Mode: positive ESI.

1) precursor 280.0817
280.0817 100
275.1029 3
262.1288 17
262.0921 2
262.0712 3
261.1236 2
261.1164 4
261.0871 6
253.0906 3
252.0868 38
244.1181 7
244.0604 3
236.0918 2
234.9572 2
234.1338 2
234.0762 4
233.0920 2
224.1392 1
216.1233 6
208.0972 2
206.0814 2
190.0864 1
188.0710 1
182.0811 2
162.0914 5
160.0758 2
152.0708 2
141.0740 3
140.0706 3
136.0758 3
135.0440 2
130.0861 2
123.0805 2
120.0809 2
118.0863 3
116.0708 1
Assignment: Tentative composition C13H14NO6+. Retention time: 44 s.
Assigned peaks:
  280.0817: precursor
  262.0712: C13H12NO5+
  252.0868: C12H14NO5+
  244.0604: C13H10NO4+
  236.0918: C12H14NO4+
  234.0762: C12H12NO4+
  208.0972: C11H14NO3+
  206.0814: C11H12NO3+
  182.0811: C9H12NO3+
  162.0914: C10H12NO+
  160.0758: C10H10NO+
  152.0708: C8H10NO2+
  140.0706: C7H10NO2+
  136.0758: C8H10NO+
  135.0440: C8H7O2+
  123.0805: C8H11O+
  120.0809: C8H10N+

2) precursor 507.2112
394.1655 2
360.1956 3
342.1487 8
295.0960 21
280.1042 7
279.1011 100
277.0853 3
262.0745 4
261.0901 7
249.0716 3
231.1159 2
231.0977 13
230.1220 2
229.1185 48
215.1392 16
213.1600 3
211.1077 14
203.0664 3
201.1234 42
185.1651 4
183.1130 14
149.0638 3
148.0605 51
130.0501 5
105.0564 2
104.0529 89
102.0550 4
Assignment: Tentative composition C20H35N4O9S+. Retention time: 52 s.
Assigned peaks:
  342.1487: C15H24N3O4S+
  261.0901: C10H17N2O4S+
  231.0977: C9H15N2O5+
  229.1185: C10H17N2O4+
  215.1392: C10H19N2O3+
  211.1077: C10H15N2O3+
  201.1234: C9H17N2O3+
  185.1651: C10H21N2O+
  183.1130: C9H15N2O2+
  148.0605: C5H10NO4+
  130.0501: C5H8NO3+
  104.0529: C4H10NS+

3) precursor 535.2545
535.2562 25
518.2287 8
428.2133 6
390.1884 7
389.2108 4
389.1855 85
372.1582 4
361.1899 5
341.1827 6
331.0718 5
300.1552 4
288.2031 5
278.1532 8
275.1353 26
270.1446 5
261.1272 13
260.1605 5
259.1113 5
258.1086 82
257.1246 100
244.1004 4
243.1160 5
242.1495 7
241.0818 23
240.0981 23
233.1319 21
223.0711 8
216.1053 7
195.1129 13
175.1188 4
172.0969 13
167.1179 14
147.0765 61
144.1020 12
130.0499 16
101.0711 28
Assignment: Tentative formulas, best first: C29H35N4O6+ 0.24; C21H39N6O8S+ 0.11. Small ions: 172.0969 C8H14NO3+, 167.1179 C9H15N2O+, 147.0765 C5H11N2O3+, 144.1020 C7H14NO2+, 130.0499 C5H8NO3+, 101.0711 C4H9N2O+. Retention time: 76 s.

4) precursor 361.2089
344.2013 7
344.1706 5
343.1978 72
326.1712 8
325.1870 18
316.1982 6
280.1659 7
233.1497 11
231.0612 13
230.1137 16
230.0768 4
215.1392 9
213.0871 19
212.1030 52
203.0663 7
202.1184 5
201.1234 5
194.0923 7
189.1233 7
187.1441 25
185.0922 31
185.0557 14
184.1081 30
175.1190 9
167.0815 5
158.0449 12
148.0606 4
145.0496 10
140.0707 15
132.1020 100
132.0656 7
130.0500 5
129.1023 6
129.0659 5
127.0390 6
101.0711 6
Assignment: Tentative composition C15H29N4O6+. Retention time: 55 s.
Assigned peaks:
  343.1978: C15H27N4O5+
  326.1712: C15H24N3O5+
  325.1870: C15H25N4O4+
  280.1659: C14H22N3O3+
  233.1497: C10H21N2O4+
  231.0612: C8H11N2O6+
  230.1137: C9H16N3O4+
  230.0768: C8H12N3O5+
  215.1392: C10H19N2O3+
  213.0871: C9H13N2O4+
  212.1030: C9H14N3O3+
  203.0663: C7H11N2O5+
  202.1184: C8H16N3O3+
  201.1234: C9H17N2O3+
  194.0923: C9H12N3O2+
  189.1233: C8H17N2O3+
  187.1441: C9H19N2O2+
  185.0922: C8H13N2O3+
  185.0557: C7H9N2O4+
  184.1081: C8H14N3O2+
  175.1190: C6H15N4O2+
  167.0815: C8H11N2O2+
  158.0449: C6H8NO4+
  145.0496: C6H9O4+
  140.0707: C7H10NO2+
  132.1020: C6H14NO2+
  132.0656: C5H10NO3+
  130.0500: C5H8NO3+
  129.1023: C6H13N2O+
  129.0659: C5H9N2O2+
  127.0390: C6H7O3+
  101.0711: C4H9N2O+

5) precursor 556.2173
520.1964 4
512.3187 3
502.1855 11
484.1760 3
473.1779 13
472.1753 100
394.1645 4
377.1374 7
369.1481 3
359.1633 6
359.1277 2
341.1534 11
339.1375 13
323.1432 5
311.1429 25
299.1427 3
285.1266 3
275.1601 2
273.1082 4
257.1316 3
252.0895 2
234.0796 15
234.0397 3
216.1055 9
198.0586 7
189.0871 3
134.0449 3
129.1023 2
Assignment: Neutral losses: 3 H2O to 502.1855. Retention time: 91 s.

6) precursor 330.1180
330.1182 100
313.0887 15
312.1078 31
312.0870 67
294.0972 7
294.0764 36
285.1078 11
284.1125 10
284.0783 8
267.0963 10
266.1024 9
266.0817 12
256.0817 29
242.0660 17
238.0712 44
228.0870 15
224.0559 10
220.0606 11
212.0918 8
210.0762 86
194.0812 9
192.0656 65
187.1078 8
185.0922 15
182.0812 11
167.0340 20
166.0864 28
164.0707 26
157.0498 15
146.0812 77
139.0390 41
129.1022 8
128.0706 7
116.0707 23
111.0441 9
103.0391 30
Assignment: Tentative composition C14H20NO8+. Retention time: 42 s.
Assigned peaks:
  330.1182: precursor
  312.1078: C14H18NO7+
  294.0972: C14H16NO6+
  284.1125: C13H18NO6+
  266.1024: C13H16NO5+
  256.0817: C11H14NO6+
  242.0660: C10H12NO6+
  238.0712: C11H12NO5+
  228.0870: C10H14NO5+
  224.0559: C10H10NO5+
  220.0606: C11H10NO4+
  212.0918: C10H14NO4+
  210.0762: C10H12NO4+
  194.0812: C10H12NO3+
  192.0656: C10H10NO3+
  182.0812: C9H12NO3+
  167.0340: C8H7O4+
  166.0864: C9H12NO2+
  164.0707: C9H10NO2+
  157.0498: C7H9O4+
  146.0812: C6H12NO3+
  139.0390: C7H7O3+
  128.0706: C6H10NO2+
  116.0707: C5H10NO2+
  111.0441: C6H7O2+
  103.0391: C4H7O3+

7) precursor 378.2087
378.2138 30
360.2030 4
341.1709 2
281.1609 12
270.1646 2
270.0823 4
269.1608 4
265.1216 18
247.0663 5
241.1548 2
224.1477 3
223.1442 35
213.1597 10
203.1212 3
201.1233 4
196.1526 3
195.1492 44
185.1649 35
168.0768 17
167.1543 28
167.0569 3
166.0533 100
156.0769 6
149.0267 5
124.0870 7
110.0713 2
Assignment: Small ions: 168.0768 C7H10N3O2+, 167.1543 C10H19N2+, 156.0769 C6H10N3O2+, 124.0870 C6H10N3+. Retention time: 36 s.

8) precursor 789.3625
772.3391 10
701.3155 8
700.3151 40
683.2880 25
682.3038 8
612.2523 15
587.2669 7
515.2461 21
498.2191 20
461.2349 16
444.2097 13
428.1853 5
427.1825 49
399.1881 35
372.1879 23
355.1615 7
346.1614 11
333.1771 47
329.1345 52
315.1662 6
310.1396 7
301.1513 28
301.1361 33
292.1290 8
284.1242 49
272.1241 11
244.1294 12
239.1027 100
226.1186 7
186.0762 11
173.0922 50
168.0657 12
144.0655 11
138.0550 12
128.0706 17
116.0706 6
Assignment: Small ions: 173.0922 C7H13N2O3+, 168.0657 C8H10NO3+, 144.0655 C6H10NO3+, 138.0550 C7H8NO2+, 128.0706 C6H10NO2+, 116.0706 C5H10NO2+. Retention time: 54 s.

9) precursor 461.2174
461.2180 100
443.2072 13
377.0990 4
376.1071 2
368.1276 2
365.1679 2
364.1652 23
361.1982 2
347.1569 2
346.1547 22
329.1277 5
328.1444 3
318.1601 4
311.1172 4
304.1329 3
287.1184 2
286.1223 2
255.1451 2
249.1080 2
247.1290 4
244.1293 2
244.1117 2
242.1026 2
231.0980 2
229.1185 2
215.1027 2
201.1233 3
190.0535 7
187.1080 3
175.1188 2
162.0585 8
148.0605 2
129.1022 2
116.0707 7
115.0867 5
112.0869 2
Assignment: Tentative formulas, best first: C18H33N6O6S+ 0.43; C26H29N4O4+ 0.10. Neutral losses: H2O to 443.2072. Small ions: 148.0605 C5H10NO4+, 129.1022 C6H13N2O+, 116.0707 C5H10NO2+, 115.0867 C5H11N2O+, 112.0869 C5H10N3+. Retention time: 57 s.

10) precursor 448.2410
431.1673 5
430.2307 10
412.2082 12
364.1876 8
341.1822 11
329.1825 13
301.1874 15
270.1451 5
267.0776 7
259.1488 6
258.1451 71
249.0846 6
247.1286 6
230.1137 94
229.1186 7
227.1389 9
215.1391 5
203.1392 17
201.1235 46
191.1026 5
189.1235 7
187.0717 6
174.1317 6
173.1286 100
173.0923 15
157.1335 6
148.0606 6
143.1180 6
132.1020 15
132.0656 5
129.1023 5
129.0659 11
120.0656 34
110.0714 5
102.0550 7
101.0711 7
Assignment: Tentative composition C18H34N5O8+. Retention time: 38 s.
Assigned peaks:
  430.2307: C18H32N5O7+
  341.1822: C15H25N4O5+
  329.1825: C14H25N4O5+
  301.1874: C13H25N4O4+
  270.1451: C12H20N3O4+
  258.1451: C11H20N3O4+
  247.1286: C10H19N2O5+
  230.1137: C9H16N3O4+
  229.1186: C10H17N2O4+
  227.1389: C11H19N2O3+
  215.1391: C10H19N2O3+
  203.1392: C9H19N2O3+
  201.1235: C9H17N2O3+
  191.1026: C7H15N2O4+
  189.1235: C8H17N2O3+
  187.0717: C7H11N2O4+
  173.1286: C8H17N2O2+
  173.0923: C7H13N2O3+
  157.1335: C8H17N2O+
  148.0606: C5H10NO4+
  143.1180: C7H15N2O+
  132.1020: C6H14NO2+
  132.0656: C5H10NO3+
  129.1023: C6H13N2O+
  129.0659: C5H9N2O2+
  120.0656: C4H10NO3+
  110.0714: C5H8N3+
  102.0550: C4H8NO2+
  101.0711: C4H9N2O+

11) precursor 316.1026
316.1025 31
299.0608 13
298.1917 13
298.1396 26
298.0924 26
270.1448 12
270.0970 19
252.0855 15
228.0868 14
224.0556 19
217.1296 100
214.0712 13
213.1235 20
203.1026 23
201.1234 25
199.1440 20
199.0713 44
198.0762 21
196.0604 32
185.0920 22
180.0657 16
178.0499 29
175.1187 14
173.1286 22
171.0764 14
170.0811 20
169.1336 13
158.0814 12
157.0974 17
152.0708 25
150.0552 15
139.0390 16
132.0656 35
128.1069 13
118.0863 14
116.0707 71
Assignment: Neutral losses: H2O to 298.0924, CH2O2 to 270.0970, CH2O2 + H2O to 252.0855. Small ions: 171.0764 C7H11N2O3+, 170.0811 C8H12NO3+, 158.0814 C7H12NO3+, 157.0974 C7H13N2O2+, 152.0708 C8H10NO2+, 139.0390 C7H7O3+, 132.0656 C5H10NO3+, 128.1069 C7H14NO+, 118.0863 C5H12NO2+, 116.0707 C5H10NO2+. Retention time: 40 s.

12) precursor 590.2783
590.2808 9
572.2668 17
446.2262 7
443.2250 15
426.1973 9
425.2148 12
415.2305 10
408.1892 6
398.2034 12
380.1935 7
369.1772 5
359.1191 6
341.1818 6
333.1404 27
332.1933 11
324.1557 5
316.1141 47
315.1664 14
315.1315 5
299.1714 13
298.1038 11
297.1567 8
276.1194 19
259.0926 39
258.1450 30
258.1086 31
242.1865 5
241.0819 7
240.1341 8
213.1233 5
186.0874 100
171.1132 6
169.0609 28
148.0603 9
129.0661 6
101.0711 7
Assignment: Tentative composition C23H40N7O11+. Retention time: 43 s.
Assigned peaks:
  590.2808: precursor
  572.2668: C23H38N7O10+
  408.1892: C18H26N5O6+
  380.1935: C17H26N5O5+
  359.1191: C13H19N4O8+
  332.1933: C13H26N5O5+
  324.1557: C15H22N3O5+
  316.1141: C12H18N3O7+
  297.1567: C13H21N4O4+
  276.1194: C10H18N3O6+
  259.0926: C10H15N2O6+
  258.1450: C11H20N3O4+
  258.1086: C10H16N3O5+
  242.1865: C12H24N3O2+
  241.0819: C10H13N2O5+
  240.1341: C11H18N3O3+
  213.1233: C10H17N2O3+
  186.0874: C7H12N3O3+
  171.1132: C8H15N2O2+
  169.0609: C7H9N2O3+
  148.0603: C5H10NO4+
  129.0661: C5H9N2O2+
  101.0711: C4H9N2O+

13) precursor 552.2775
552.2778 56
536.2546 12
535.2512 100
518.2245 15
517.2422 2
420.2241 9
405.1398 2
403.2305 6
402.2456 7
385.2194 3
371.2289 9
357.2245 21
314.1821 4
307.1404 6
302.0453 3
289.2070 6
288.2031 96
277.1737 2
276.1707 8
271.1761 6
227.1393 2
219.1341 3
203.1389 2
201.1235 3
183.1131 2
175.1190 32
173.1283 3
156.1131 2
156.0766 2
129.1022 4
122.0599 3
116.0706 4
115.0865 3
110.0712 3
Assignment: Neutral losses: NH3 to 535.2512. Retention time: 38 s.

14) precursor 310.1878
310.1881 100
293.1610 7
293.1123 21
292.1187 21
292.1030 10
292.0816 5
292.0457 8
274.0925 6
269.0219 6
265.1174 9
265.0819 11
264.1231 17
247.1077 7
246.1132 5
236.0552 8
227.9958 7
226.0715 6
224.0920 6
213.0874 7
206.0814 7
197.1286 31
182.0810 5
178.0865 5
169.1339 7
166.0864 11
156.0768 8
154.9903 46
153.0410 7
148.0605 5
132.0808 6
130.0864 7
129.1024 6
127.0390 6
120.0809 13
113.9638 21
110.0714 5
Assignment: Neutral losses: NH3 to 293.1610. Small ions: 169.1339 C9H17N2O+, 156.0768 C6H10N3O2+, 148.0605 C5H10NO4+, 132.0808 C9H10N+, 130.0864 C6H12NO2+, 129.1024 C6H13N2O+, 120.0809 C8H10N+, 110.0714 C5H8N3+. Retention time: 37 s.

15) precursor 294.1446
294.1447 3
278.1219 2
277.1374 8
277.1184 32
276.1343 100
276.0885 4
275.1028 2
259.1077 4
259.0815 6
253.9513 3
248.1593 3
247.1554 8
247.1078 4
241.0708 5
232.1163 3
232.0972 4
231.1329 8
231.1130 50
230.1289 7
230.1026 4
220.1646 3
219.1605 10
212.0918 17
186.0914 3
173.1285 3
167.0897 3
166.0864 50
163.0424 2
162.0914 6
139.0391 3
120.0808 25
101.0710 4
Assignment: [M+H]+ of C14H19N3O4; a weak lead is Gln-Phe, NC(=O)CCC(N)C(=O)NC(Cc1ccccc1)C(=O)O or something close to it. Retention time: 56 s.
Structure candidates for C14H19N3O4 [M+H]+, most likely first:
  Gln-Phe, NC(=O)CCC(N)C(=O)NC(Cc1ccccc1)C(=O)O, p=0.36
  something else, p=0.64
Assigned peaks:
  294.1447: precursor
  277.1184: C14H17N2O4+
  276.1343: C14H18N3O3+
  259.1077: C14H15N2O3+
  231.1130: C13H15N2O2+
  230.1289: C13H16N3O+
  212.0918: C10H14NO4+
  166.0864: C9H12NO2+
  162.0914: C10H12NO+
  120.0808: C8H10N+

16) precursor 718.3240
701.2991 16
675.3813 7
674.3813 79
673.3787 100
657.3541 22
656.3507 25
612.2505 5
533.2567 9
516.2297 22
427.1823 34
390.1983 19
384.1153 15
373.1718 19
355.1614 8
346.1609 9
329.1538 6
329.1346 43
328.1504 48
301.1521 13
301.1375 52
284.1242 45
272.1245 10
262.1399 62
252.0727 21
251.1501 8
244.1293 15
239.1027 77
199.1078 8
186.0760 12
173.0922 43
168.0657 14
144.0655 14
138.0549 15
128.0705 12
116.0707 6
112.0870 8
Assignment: Neutral losses: NH3 to 701.2991. Small ions: 173.0922 C7H13N2O3+, 168.0657 C8H10NO3+, 144.0655 C6H10NO3+, 138.0549 C7H8NO2+, 128.0705 C6H10NO2+, 116.0707 C5H10NO2+, 112.0870 C5H10N3+. Retention time: 39 s.

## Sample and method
Sample origin: Streptomyces sp. BK042
Instrument: Q Exactive
Study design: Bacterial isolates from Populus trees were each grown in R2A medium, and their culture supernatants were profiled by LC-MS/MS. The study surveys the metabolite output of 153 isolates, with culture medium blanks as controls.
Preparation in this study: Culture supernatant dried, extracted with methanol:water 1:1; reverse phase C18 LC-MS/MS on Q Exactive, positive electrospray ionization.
Sample: material: culture supernatant; strain: Streptomyces sp. BK042; method: C18 reverse phase, positive mode, Q Exactive; extract: methanol-water (1:1); medium: R2A
Title: Populus trees 153 microbial isolates
Accession: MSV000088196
